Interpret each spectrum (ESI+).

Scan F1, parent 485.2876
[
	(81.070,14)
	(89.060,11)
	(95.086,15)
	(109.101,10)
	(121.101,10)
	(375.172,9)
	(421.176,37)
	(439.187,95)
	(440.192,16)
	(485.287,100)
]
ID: Fragments with one fitting formula: 121.101 C9H13+, 109.101 C8H13+, 95.086 C7H11+, 89.060 C4H9O2+, 81.070 C6H9+. RT 4.8 min.

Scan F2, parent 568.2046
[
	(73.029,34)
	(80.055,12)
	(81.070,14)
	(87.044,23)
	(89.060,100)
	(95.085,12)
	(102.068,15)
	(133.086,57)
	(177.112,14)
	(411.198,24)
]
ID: Fragments with one fitting formula: 95.085 C7H11+, 89.060 C4H9O2+, 87.044 C4H7O2+, 81.070 C6H9+, 73.029 C3H5O2+. RT 4.7 min.

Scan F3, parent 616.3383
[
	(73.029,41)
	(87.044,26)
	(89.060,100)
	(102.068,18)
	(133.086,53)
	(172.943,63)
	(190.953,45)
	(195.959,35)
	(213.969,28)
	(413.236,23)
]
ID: Fragments with one fitting formula: 89.060 C4H9O2+, 87.044 C4H7O2+, 73.029 C3H5O2+. RT 4.8 min.

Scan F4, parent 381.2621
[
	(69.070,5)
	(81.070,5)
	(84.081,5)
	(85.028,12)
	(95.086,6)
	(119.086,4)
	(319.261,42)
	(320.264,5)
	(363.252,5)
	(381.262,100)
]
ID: Neutral losses: H2O to 363.252. Fragments with one fitting formula: 119.086 C9H11+, 95.086 C7H11+, 85.028 C4H5O2+, 84.081 C5H10N+, 81.070 C6H9+, 69.070 C5H9+. RT 4.7 min.

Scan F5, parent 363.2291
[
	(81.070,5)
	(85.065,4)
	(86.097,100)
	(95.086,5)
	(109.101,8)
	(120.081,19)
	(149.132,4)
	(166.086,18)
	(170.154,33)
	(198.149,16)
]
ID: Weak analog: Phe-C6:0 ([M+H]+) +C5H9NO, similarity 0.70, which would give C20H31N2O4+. Ranked ion formulas (unconfirmed): C20H31N2O4+ (100% of fragment height). Fragments with one fitting formula: 120.081 C8H10N+, 109.101 C8H13+, 95.086 C7H11+, 86.097 C5H12N+. RT 4.8 min.

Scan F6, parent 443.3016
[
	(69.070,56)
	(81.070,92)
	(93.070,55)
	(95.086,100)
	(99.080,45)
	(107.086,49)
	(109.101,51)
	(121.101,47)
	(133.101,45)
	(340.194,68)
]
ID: Fragments with one fitting formula: 121.101 C9H13+, 109.101 C8H13+, 107.086 C8H11+, 99.080 C6H11O+, 95.086 C7H11+, 93.070 C7H9+, 81.070 C6H9+, 69.070 C5H9+. RT 4.8 min.

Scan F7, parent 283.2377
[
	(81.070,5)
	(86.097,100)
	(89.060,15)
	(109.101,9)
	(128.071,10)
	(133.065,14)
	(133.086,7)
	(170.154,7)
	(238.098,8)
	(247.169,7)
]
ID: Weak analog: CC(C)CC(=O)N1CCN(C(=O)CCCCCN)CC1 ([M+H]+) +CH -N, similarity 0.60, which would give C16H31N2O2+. Ranked ion formulas (unconfirmed): C16H31N2O2+ (82% of fragment height). Fragments with one fitting formula: 128.071 C6H10NO2+, 109.101 C8H13+, 89.060 C4H9O2+, 86.097 C5H12N+, 81.070 C6H9+. RT 4.8 min.

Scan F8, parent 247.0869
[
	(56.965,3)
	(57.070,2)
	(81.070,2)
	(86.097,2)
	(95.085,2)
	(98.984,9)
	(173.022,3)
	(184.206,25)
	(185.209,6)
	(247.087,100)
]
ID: Fragments with one fitting formula: 95.085 C7H11+, 86.097 C5H12N+, 81.070 C6H9+, 57.070 C4H9+. RT 4.8 min.

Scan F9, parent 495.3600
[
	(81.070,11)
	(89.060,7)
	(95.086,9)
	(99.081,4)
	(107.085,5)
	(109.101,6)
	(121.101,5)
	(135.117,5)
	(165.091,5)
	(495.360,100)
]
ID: Fragments with one fitting formula: 135.117 C10H15+, 121.101 C9H13+, 109.101 C8H13+, 107.085 C8H11+, 99.081 C6H11O+, 95.086 C7H11+, 89.060 C4H9O2+, 81.070 C6H9+. RT 4.8 min.

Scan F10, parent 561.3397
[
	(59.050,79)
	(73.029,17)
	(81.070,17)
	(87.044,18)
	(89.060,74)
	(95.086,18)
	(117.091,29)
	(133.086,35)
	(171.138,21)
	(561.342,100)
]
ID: Ion formula probably C30H50NaO8+. Another ion of the same compound would help confirm this. (p = 0.58). RT 4.8 min.
Peaks: 59.050 = C3H7O+ | 73.029 = C3H5O2+ | 81.070 = C6H9+ | 87.044 = C4H7O2+ | 95.086 = C7H11+ | 117.091 = C6H13O2+ | 171.138 = C10H19O2+ | 561.342 = C30H50NaO8+ precursor

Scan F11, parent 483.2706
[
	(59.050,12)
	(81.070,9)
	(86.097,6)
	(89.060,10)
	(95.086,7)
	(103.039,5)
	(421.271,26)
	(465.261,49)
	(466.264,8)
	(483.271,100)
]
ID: Ranked ion formulas (unconfirmed): C24H39N2O8+ (95% of fragment height). If C24H39N2O8+: peaks explained: 465.261 C24H37N2O7+, 421.271 C23H37N2O5+, 103.039 C4H7O3+, 95.086 C7H11+, 89.060 C4H9O2+, 86.097 C5H12N+, 81.070 C6H9+, 59.050 C3H7O+. Neutral losses: H2O to 465.261. RT 4.7 min.

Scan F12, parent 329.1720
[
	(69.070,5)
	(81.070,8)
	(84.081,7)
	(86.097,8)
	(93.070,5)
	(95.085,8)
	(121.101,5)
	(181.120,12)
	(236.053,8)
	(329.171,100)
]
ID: Fragments with one fitting formula: 121.101 C9H13+, 95.085 C7H11+, 93.070 C7H9+, 86.097 C5H12N+, 84.081 C5H10N+, 81.070 C6H9+, 69.070 C5H9+. RT 4.8 min.

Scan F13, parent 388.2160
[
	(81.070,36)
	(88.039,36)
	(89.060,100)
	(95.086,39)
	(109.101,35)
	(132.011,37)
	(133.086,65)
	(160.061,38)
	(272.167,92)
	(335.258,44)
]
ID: Ion formula probably C19H34NO5S+. (p = 0.57). RT 4.8 min.
Peaks: 81.070 = C6H9+ | 88.039 = C3H6NO2+ | 95.086 = C7H11+ | 109.101 = C8H13+ | 132.011 = C4H6NO2S+ | 160.061 = C6H10NO4+ | 272.167 = C14H26NO2S+

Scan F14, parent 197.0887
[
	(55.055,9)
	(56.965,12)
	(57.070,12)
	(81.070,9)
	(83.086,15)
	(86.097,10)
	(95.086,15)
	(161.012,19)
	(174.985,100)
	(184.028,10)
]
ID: Fragments with one fitting formula: 86.097 C5H12N+, 57.070 C4H9+, 55.055 C4H7+. RT 4.7 min.

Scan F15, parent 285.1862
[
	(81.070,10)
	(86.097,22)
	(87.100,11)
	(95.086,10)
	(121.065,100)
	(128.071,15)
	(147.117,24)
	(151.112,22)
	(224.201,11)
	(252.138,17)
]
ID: Fragments with one fitting formula: 151.112 C10H15O+, 147.117 C11H15+, 121.065 C8H9O+, 95.086 C7H11+, 81.070 C6H9+. RT 4.7 min.

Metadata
Organism: Homo sapiens
Mass spectrometer: Q Exactive
Study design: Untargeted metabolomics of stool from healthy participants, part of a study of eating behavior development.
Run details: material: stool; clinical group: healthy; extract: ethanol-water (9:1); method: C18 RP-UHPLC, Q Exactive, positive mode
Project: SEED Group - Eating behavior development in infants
